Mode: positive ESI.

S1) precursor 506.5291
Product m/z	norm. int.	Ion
506.531	50.6	C34H68NO+ (precursor)
504.534	3.3
503.279	4.0
445.333	2.6
426.451	5.1
425.457	32.6
425.392	3.2
424.453	100.0	C28H58NO+ loss of C6H10
424.402	5.1
400.239	3.1
314.276	2.6
310.307	2.6
299.303	3.1
283.271	2.9
282.282	19.7
254.248	26.3	C16H32NO+
241.125	2.6
190.030	2.8
181.052	2.6
135.116	3.1
123.121	3.8
109.050	3.3
Call: Ion formula probably C34H68NO+. It comes off at 9.7 min.
Possible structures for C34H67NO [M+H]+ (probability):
  N-hexadecyloctadec-9-enamide, CCCCCCCCC=CCCCCCCCC(=O)NCCCCCCCCCCCCCCCC, p=0.13
  N-dodecyldocos-13-enamide, CCCCCCCCC=CCCCCCCCCCCCC(=O)NCCCCCCCCCCCC, p=0.04
  N-[(Z)-octadec-9-enyl]hexadecanamide, CCCCCCCCC=CCCCCCCCCNC(=O)CCCCCCCCCCCCCCC, p=0.03
  other, p=0.80

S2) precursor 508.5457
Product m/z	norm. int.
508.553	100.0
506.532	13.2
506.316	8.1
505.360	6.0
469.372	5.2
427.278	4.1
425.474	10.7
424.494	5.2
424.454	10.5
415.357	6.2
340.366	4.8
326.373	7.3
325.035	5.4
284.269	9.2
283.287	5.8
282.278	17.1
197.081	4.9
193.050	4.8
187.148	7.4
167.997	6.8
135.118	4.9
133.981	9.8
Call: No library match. Formula candidates: C34H70NO+ (38% of fragment height). It comes off at 9.9 min.

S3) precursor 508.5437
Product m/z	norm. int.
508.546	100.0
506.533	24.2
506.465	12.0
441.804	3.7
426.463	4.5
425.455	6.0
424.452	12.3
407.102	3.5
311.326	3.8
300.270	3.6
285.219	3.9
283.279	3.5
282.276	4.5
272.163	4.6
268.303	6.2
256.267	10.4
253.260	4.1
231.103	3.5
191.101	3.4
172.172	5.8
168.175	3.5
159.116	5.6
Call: Ion formula probably C34H70NO+. It comes off at 9.9 min.

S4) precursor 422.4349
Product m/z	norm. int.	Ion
422.437	20.6	C28H56NO+ (precursor)
341.361	22.6
340.359	100.0	C22H46NO+ loss of C6H10
340.246	2.4
214.224	2.8
163.000	2.2
111.081	2.4
Call: C28H56NO+; most likely C28H55NO as [M+H]+. No structure assigned. This scan alone may not settle the call. It comes off at 9.9 min.
Possible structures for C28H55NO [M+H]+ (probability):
  N-cyclohexyldocosanamide, CCCCCCCCCCCCCCCCCCCCCC(=O)NC1CCCCC1, p=0.28
  other, p=0.72

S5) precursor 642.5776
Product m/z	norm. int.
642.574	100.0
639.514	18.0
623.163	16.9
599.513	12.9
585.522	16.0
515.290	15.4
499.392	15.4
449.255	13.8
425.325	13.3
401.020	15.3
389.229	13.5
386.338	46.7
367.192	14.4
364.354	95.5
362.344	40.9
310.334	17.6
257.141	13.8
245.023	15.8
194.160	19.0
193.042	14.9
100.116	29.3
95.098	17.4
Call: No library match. Formula candidates: C42H76NO3+ (38% of fragment height). It comes off at 10.0 min.

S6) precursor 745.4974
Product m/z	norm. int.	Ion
743.525	4.9
742.519	12.7
741.499	21.3
668.153	3.9
656.380	5.4
578.470	5.7
573.485	8.6
552.501	5.7
551.510	13.0
355.079	3.9
315.083	5.0
314.230	7.3
274.114	3.9
205.167	6.2
196.010	5.3
195.005	100.0
191.180	4.0	C14H23+
190.901	4.1
181.016	4.1
117.067	4.0
113.060	6.5	C6H9O2+
109.099	9.4
Call: C38H75NaO10P+; most likely C38H75O10P as [M+Na]+. No structure assigned. Class: Glycerophospholipids. It comes off at 10.0 min.

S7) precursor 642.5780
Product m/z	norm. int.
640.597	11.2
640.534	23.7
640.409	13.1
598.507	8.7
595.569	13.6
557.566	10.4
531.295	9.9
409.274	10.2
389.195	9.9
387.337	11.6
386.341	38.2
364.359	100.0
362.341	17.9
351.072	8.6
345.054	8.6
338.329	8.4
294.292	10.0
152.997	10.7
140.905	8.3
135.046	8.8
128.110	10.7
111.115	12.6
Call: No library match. Formula candidates: C42H76NO3+ (43% of fragment height). It comes off at 10.0 min.

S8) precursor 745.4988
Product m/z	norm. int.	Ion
745.493	13.7	C38H75NaO10P+ (precursor)
743.697	4.0
743.512	8.5
742.504	8.6
742.125	3.4
741.492	7.6
551.507	23.0
546.414	3.7
401.206	3.8
381.012	4.2
316.981	3.6
314.222	4.1
299.260	3.7
295.212	3.4
286.992	4.0
230.049	4.5
229.114	4.5
195.056	4.8
195.003	100.0	C3H9NaO6P+
175.039	3.4
162.022	4.4
139.987	5.2
Call: C38H75NaO10P+; most likely C38H75O10P as [M+Na]+. No structure assigned. Class: Glycerophospholipids. It comes off at 10.1 min.

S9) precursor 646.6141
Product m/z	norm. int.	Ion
644.586	8.0
643.577	8.3
485.173	4.7
417.160	5.1
366.337	6.3	C23H44NO2+
365.364	26.4
364.356	100.0	C24H46NO+
363.351	6.9
362.337	14.6
248.242	6.2
247.242	6.2	C18H31+
237.157	5.0
210.182	4.6
198.093	5.4
192.093	4.8
167.993	7.3
137.070	4.5
133.097	4.8
123.119	6.5
107.086	5.2	C8H11+
100.084	6.4
98.987	5.1
Call: Ion formula probably C42H80NO3+. It comes off at 10.1 min.

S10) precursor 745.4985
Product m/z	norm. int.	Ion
745.508	11.2
743.518	6.3
741.483	6.1
702.424	5.5
653.508	5.9	C35H74O8P+ loss of C3HNaO2
589.229	5.0
552.501	13.6
551.506	7.5	C35H67O4+ loss of C3H8NaO6P
538.482	5.6
533.271	6.5
459.339	7.7
429.223	5.3	C18H38O9P+
390.291	4.9
310.314	5.5
308.314	6.5
281.049	5.8
197.018	5.0	C3H11NaO6P+
196.004	8.5
195.005	100.0
176.998	5.0
123.089	4.8
111.111	5.0
Call: Ion formula probably C38H75NaO10P+. It comes off at 10.3 min.

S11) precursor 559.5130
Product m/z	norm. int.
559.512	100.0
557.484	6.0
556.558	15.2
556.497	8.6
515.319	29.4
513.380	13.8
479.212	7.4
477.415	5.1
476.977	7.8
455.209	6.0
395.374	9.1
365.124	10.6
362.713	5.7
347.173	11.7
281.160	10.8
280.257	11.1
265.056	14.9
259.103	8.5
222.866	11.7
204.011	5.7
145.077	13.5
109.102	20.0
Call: Ion formula probably C34H68N2NaO2+. This ion alone may not settle the call. It comes off at 10.3 min.

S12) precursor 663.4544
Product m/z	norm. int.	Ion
661.686	6.8
625.510	7.9
607.400	22.8
553.340	6.5	C34H50O4P+ loss of C8H14
552.329	18.5
551.330	32.6	C34H48O4P+ loss of C8H16
497.268	6.2
496.266	32.0
495.266	100.0	C30H40O4P+ loss of C12H24
440.204	10.2
439.225	21.2
439.190	14.3
407.093	7.2
383.137	10.3	C22H24O4P+
365.358	13.0
359.141	7.1
349.224	6.5
327.082	6.1
325.851	7.6
288.144	6.2
209.135	8.9
190.154	8.4
Call: C42H64O4P+; most likely C42H63O4P as [M+H]+. No structure assigned. It comes off at 10.3 min.
Possible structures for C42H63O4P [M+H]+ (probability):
  Tris(2,4-di-tert-butylphenyl)phosphate, CC(C)(C)c1ccc(OP(=O)(Oc2ccc(C(C)(C)C)cc2C(C)(C)C)Oc2ccc(C(C)(C)C)cc2C(C)(C)C)c(C(C)(C)C)c1, p=0.21
  other, p=0.79

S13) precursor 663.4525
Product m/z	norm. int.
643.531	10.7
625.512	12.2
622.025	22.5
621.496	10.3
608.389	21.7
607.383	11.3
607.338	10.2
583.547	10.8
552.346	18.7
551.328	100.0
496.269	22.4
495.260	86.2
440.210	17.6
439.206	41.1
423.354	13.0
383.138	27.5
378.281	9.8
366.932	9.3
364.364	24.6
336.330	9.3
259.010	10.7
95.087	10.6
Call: C42H64O4P+; most likely C42H63O4P as [M+H]+. No structure assigned. Some main peaks are unassigned, so the spectrum may be mixed. It comes off at 10.4 min.

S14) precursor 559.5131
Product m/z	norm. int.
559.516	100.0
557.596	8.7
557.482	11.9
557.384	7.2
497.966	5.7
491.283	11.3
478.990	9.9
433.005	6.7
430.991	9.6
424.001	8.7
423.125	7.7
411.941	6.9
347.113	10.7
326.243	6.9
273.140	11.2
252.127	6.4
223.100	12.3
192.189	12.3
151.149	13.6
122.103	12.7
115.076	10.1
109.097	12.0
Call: Ion formula probably C34H68N2NaO2+. This ion alone may not settle the call. It comes off at 10.4 min.

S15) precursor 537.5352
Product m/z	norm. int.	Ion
363.795	9.2
327.329	8.5
318.783	6.1
314.006	5.0
299.295	7.0	C19H39O2+
299.066	6.4
293.140	5.9
283.282	13.2
283.092	5.0
282.279	100.0	C18H36NO+
281.299	17.3
262.865	5.7
260.974	6.6
235.018	6.0
226.887	5.2
188.998	5.1
174.887	5.9
159.056	7.8
147.013	7.6
115.958	8.9
113.100	7.8
105.036	8.2
Call: Ion formula probably C34H69N2O2+. It comes off at 10.4 min.
Possible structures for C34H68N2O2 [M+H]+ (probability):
  N-[2-(hexadecanoylamino)ethyl]hexadecanamide, CCCCCCCCCCCCCCCC(=O)NCCNC(=O)CCCCCCCCCCCCCCC, p=0.38
  other, p=0.62

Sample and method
Mass spectrometer: maXis
Method: C18 UHPLC, maXis Q-TOF ESI
Run type: blank
Study: 20180213 NSF FGA metadata MassIVE
